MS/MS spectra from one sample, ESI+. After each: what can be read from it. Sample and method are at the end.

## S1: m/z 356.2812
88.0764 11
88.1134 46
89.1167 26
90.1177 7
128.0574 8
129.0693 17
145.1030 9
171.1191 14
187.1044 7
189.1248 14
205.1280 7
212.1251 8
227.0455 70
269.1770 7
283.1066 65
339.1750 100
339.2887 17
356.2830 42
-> Low-mass fragments fit 129.0693 C10H9+, 88.0764 C4H10NO+. tR 68 s.

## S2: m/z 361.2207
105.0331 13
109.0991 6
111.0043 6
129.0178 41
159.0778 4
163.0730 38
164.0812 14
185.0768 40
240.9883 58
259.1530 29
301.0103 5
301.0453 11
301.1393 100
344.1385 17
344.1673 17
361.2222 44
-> Composition C18H33O7+; not identified further. This scan alone may not settle the call. Much of the strong signal is not assigned to this ion. tR 68 s.

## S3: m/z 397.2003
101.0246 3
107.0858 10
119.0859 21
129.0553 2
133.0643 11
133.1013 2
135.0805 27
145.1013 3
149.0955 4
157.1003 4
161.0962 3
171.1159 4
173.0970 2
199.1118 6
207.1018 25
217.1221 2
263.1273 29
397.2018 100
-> Tentative composition C24H29O5+. tR 68 s.
Candidates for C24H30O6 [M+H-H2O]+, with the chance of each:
  Dimethyldibenzylidene sorbitol, Cc1ccc(C2OC3COC(c4ccc(C)c(C)c4)OC3C(C(O)CO)O2)cc1C: 10%
  Cc1cc(C)cc(C2OC3COC(c4cc(C)cc(C)c4)OC3C(C(O)CO)O2)c1: 3%
  not listed: 87%
Fragment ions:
  107.0858 = C8H11+
  119.0859 = C9H11+
  129.0553 = C6H9O3+
  133.0643 = C9H9O+
  133.1013 = C10H13+
  135.0805 = C9H11O+
  145.1013 = C11H13+
  149.0955 = C10H13O+
  161.0962 = C11H13O+
  171.1159 = C13H15+
  173.0970 = C12H13O+
  199.1118 = C14H15O+
  207.1018 = C12H15O3+
  217.1221 = C14H17O2+
  263.1273 = C15H19O4+
  397.2018 = C24H29O5+ (precursor)

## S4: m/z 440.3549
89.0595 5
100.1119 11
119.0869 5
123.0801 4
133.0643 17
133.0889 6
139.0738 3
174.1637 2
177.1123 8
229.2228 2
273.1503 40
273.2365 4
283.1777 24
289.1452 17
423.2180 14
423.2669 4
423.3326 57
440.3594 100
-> Tentative composition C22H50NO7+. This scan alone may not settle the call. tR 68 s.
Candidates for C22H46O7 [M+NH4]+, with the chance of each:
  CCCCCCCCCCOCCOCCOCCOCCOCCOCCO: 30%
  CC(C)CCCCCCCOCCOCCOCCOCCOCCOCCO: 3%
  not listed: 67%
Fragment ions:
  89.0595 = C4H9O2+
  123.0801 = C8H11O+
  133.0643 = C9H9O+
  177.1123 = C8H17O4+
  423.3326 = C22H47O7+
  440.3594 = C22H50NO7+ (precursor)

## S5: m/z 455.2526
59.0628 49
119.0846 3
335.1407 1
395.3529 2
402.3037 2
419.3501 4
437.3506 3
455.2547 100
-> Composition C26H35N2O5+; not identified further. This ion alone may not settle the call. tR 69 s.

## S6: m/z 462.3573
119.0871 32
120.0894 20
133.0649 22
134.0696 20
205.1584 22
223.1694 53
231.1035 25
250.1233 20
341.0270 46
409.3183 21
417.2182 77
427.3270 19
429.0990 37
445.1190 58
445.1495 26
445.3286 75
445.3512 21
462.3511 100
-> Not annotated. tR 69 s.

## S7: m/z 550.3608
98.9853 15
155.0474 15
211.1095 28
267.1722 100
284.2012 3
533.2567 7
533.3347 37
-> Tentative composition C24H58NO8P2+. This ion alone may not settle the call. tR 69 s.
Fragment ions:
  98.9853 = H4O4P+
  155.0474 = C4H12O4P+
  211.1095 = C8H20O4P+
  267.1722 = C12H28O4P+
  533.3347 = C24H55O8P2+

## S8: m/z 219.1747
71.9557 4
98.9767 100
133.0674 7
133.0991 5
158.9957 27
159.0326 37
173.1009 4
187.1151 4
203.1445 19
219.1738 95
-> Composition C15H23O+; not identified further. May be an in-source fragment. Much of the strong signal is not assigned to this ion. tR 70 s.

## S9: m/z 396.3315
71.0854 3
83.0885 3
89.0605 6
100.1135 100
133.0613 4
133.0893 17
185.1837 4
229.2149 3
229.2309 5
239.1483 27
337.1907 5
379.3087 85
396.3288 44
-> Tentative composition C20H46NO6+. This scan alone may not settle the call. tR 71 s.

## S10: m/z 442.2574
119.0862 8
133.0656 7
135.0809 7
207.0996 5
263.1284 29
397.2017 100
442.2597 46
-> Tentative composition C26H36NO5+. tR 71 s.
Fragment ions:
  119.0862 = C9H11+
  133.0656 = C9H9O+
  135.0809 = C9H11O+
  263.1284 = C15H19O4+
  397.2017 = C24H29O5+
  442.2597 = C26H36NO5+ (precursor)

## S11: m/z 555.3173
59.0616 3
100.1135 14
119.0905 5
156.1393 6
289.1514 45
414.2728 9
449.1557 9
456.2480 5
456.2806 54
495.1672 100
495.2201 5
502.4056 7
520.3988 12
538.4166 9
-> Tentative composition C24H54NaO8P2+. This scan alone may not settle the call. tR 71 s.

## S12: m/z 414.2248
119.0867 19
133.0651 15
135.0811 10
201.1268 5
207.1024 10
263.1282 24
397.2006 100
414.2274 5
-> Likely formula C24H28O5 ([M+NH4]+, ion C24H32NO5+). tR 73 s.
Fragment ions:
  133.0651 = C9H9O+
  135.0811 = C9H11O+
  201.1268 = C14H17O+
  207.1024 = C12H15O3+
  263.1282 = C15H19O4+
  397.2006 = C24H29O5+
  414.2274 = C24H32NO5+ (precursor)

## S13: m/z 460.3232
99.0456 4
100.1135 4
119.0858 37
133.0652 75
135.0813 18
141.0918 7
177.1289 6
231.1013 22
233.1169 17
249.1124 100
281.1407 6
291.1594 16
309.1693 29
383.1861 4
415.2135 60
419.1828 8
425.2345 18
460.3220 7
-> Low-mass fragments fit 141.0918 C8H13O2+, 135.0813 C9H11O+, 119.0858 C9H11+. tR 73 s.

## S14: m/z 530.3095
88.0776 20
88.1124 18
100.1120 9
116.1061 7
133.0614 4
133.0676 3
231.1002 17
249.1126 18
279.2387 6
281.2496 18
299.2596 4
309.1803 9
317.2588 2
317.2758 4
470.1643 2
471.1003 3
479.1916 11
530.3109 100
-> Low-mass fragments fit 100.1120 C6H14N+, 88.1124 C5H14N+. tR 73 s.

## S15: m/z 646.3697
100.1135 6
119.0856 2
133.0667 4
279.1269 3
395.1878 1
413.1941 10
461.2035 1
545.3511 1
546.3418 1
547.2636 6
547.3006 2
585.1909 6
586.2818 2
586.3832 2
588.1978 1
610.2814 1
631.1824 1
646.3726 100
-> Low-mass fragments fit 119.0856 C9H11+. tR 74 s.

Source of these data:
Run type: pooled QC
Method: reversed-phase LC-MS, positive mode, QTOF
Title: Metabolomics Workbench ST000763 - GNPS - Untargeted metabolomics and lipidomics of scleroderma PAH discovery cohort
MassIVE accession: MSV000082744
